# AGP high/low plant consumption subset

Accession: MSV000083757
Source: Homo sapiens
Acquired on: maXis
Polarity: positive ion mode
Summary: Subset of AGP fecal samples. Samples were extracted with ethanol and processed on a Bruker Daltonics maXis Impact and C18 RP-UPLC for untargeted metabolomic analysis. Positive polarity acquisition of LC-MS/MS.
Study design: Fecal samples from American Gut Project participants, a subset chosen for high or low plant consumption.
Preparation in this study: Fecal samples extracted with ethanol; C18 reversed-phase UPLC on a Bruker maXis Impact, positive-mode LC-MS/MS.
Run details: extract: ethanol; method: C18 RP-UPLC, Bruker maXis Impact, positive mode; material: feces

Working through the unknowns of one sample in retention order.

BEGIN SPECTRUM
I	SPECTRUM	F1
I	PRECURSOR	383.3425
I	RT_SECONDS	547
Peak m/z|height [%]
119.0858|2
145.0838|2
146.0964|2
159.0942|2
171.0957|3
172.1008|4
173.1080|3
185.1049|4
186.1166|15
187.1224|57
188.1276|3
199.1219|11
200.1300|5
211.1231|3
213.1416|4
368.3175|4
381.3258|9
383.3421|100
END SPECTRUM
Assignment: Ion formula probably C26H43N2+. This scan alone may not settle the call.

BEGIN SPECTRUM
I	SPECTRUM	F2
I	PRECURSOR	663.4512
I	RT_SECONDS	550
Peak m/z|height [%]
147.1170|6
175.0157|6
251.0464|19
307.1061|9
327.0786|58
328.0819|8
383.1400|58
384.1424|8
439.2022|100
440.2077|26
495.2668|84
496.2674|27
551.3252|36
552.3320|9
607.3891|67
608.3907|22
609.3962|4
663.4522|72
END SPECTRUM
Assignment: Neutral losses: C4H8 to 607.3891. Small ions: 147.1170 C11H15+. Formula: undetermined. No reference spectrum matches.

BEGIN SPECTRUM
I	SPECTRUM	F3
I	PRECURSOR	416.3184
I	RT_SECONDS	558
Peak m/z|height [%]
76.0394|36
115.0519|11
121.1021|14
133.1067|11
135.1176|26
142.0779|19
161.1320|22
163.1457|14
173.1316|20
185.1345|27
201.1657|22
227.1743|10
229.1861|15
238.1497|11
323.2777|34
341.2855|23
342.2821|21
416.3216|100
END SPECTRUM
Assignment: Small ions: 135.1176 C10H15+, 121.1021 C9H13+, 76.0394 C2H6NO2+. Formula: undetermined. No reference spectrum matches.

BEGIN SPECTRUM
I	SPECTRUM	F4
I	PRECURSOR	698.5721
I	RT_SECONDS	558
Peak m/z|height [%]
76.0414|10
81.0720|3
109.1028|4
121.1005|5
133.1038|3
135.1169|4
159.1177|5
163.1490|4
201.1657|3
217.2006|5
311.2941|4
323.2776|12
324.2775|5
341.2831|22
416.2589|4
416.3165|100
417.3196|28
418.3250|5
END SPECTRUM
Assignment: C44H76NO5+; most likely C44H75NO5 as [M+H]+. No structure assigned. Likely class: Steroids and steroid derivatives. This scan alone may not settle the call. Estimated probability 0.91.
Structure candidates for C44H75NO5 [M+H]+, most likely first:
- CCCCCCCCC=CCCCCCCCC(=O)OC1CCC2(C)C(CCC3C2CCC2(C)C(C(C)CCC(=O)NCC(=O)O)CCC32)C1 45%
- none of these 55%
Peak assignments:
- 135.1169 C10H15+
- 159.1177 C12H15+
- 416.3165 C26H42NO3+

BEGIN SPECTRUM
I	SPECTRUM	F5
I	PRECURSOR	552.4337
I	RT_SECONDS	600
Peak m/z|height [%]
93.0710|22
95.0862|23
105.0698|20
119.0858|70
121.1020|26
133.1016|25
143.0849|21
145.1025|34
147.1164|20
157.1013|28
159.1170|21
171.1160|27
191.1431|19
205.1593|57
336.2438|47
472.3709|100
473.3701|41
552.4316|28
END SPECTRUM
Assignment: Small ions: 159.1170 C12H15+, 133.1016 C10H13+, 121.1020 C9H13+, 119.0858 C9H11+, 105.0698 C8H9+, 95.0862 C7H11+. Formula: undetermined. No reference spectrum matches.

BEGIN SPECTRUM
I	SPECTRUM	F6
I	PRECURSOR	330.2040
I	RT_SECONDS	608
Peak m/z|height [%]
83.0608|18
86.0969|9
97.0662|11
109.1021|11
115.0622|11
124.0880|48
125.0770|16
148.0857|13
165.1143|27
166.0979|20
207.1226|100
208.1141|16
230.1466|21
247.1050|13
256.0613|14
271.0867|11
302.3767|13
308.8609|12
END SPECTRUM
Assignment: Small ions: 166.0979 C8H12N3O+, 165.1143 C8H13N4+, 124.0880 C6H10N3+, 109.1021 C8H13+, 86.0969 C5H12N+, 83.0608 C4H7N2+. Formula: undetermined. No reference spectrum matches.

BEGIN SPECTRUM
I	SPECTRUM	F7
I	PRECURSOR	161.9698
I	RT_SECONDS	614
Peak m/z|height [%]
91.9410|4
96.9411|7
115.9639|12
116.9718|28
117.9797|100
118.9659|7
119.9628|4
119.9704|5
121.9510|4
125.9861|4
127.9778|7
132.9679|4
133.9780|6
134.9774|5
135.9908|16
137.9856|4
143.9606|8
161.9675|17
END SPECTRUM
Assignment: Likely inorganic or metal-containing ion. Estimated probability 0.80.

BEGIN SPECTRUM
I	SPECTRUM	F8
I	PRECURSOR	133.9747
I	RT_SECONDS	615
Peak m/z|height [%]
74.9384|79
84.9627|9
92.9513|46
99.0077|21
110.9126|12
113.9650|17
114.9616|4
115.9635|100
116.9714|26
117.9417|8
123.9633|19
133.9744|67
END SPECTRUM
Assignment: Likely inorganic or metal-containing ion. Estimated probability 0.80.

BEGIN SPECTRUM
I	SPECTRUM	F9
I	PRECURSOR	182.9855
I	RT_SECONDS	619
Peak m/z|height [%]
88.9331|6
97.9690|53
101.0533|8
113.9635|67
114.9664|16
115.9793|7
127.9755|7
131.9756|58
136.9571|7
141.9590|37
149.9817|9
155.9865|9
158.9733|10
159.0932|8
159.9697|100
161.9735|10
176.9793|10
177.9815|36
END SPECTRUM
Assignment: Likely inorganic or metal-containing ion. Estimated probability 0.80.

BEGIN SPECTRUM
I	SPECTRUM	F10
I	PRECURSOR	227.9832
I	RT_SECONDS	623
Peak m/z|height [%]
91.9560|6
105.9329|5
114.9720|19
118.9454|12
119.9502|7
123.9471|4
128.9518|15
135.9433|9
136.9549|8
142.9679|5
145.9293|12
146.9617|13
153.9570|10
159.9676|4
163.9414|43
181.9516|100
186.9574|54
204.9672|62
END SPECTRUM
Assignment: Likely inorganic or metal-containing ion. Estimated probability 0.80.

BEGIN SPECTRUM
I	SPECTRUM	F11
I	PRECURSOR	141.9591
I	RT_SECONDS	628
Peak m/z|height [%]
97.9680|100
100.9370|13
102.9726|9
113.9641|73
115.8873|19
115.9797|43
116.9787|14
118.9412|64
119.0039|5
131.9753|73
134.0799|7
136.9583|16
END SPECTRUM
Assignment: Likely inorganic or metal-containing ion. Estimated probability 0.80.

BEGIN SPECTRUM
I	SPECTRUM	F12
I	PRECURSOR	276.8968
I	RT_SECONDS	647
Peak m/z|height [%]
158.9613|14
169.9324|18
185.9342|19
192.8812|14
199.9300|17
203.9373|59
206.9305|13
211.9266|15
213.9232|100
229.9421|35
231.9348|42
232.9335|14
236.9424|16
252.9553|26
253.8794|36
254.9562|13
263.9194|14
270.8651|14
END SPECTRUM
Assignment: Likely inorganic or metal-containing ion. Estimated probability 0.65.

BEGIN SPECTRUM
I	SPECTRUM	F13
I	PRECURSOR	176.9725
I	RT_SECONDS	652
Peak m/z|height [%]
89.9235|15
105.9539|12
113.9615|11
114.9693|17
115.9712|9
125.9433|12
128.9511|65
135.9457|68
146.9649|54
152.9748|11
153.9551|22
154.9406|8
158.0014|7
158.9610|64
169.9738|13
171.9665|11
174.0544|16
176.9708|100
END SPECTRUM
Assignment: Likely inorganic or metal-containing ion. Estimated probability 0.80.

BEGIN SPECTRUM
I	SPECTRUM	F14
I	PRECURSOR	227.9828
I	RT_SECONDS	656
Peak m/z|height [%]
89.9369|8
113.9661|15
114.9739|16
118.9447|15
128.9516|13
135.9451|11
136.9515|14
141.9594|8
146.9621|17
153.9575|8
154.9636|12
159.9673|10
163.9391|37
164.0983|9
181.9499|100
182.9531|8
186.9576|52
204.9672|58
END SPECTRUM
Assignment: Likely inorganic or metal-containing ion. Estimated probability 0.80.

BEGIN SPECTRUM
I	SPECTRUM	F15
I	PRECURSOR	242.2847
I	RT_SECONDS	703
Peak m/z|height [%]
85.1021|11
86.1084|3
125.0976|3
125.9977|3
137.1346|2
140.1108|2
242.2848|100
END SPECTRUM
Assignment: The ion is C16H36N+.

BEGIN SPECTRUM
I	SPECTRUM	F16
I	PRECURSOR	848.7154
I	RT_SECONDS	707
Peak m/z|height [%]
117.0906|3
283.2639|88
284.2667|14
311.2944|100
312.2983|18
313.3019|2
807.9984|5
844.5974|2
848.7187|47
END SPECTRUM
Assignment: C48H98NO10+; most likely C48H94O10 as [M+NH4]+. No structure assigned.

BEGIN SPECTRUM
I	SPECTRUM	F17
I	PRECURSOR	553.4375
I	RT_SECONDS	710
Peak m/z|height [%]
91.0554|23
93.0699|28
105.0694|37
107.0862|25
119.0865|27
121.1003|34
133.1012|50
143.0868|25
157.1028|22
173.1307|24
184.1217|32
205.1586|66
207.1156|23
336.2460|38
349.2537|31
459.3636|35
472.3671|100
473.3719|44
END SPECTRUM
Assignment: Small ions: 133.1012 C10H13+, 119.0865 C9H11+, 107.0862 C8H11+, 93.0699 C7H9+. Formula: undetermined. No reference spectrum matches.

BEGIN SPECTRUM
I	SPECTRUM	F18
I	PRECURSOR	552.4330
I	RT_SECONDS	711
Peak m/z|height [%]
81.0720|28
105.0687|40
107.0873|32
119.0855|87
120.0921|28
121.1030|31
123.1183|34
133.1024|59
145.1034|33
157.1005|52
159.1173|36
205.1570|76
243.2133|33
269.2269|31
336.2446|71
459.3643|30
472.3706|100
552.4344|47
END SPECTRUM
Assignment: Small ions: 159.1173 C12H15+. Formula: undetermined. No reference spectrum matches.

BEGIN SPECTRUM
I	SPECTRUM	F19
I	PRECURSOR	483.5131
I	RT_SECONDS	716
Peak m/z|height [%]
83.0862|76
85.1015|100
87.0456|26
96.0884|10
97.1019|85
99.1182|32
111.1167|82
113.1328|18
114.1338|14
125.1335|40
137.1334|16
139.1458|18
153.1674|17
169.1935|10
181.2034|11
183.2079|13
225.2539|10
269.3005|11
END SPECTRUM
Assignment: Small ions: 137.1334 C10H17+, 125.1335 C9H17+, 113.1328 C8H17+, 97.1019 C7H13+, 85.1015 C6H13+, 83.0862 C6H11+. Formula: undetermined. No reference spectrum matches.

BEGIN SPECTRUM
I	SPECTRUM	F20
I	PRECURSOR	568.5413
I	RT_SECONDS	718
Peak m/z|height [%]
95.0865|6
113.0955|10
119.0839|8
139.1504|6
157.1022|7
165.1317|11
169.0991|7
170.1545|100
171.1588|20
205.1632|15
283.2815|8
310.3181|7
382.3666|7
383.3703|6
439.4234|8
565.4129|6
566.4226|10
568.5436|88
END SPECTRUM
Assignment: Small ions: 170.1545 C10H20NO+, 157.1022 C12H13+. Formula: undetermined. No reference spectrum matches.

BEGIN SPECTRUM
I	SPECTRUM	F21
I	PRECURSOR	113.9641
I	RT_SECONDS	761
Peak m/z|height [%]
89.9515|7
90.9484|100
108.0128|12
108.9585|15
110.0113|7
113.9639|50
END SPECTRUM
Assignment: Likely inorganic or metal-containing ion. Estimated probability 0.65.

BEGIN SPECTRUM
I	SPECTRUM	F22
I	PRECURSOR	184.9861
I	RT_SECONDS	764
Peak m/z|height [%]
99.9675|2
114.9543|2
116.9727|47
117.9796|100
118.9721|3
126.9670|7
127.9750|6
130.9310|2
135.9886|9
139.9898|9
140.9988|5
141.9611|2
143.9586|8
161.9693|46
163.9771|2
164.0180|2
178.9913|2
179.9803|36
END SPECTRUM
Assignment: Likely inorganic or metal-containing ion. Estimated probability 0.80.

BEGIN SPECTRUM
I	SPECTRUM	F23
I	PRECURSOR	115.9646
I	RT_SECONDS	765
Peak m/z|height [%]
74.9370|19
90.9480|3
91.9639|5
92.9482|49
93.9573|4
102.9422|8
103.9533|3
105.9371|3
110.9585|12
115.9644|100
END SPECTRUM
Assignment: Likely inorganic or metal-containing ion. Estimated probability 0.80.

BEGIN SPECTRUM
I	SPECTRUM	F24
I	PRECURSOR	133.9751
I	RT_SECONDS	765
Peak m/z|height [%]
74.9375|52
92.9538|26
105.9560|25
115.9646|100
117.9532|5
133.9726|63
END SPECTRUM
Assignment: Likely inorganic or metal-containing ion. Estimated probability 0.65.

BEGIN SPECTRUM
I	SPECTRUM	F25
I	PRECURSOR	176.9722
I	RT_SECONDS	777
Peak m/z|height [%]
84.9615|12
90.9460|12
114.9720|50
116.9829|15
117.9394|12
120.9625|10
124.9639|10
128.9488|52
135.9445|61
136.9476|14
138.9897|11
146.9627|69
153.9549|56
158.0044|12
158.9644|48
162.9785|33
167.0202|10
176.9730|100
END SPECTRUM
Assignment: Likely inorganic or metal-containing ion. Estimated probability 0.80.

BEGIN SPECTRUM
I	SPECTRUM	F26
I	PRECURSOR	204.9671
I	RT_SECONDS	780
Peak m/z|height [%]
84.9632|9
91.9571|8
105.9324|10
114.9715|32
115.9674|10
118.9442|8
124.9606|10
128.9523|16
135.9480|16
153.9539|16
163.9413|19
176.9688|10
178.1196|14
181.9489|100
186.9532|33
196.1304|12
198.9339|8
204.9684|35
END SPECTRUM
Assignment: Likely inorganic or metal-containing ion. Estimated probability 0.65.

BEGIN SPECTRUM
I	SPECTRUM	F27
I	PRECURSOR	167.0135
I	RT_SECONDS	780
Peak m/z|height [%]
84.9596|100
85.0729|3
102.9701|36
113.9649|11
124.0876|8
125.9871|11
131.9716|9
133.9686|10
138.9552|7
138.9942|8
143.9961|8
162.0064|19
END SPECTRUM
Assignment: Likely inorganic or metal-containing ion. Estimated probability 0.80.
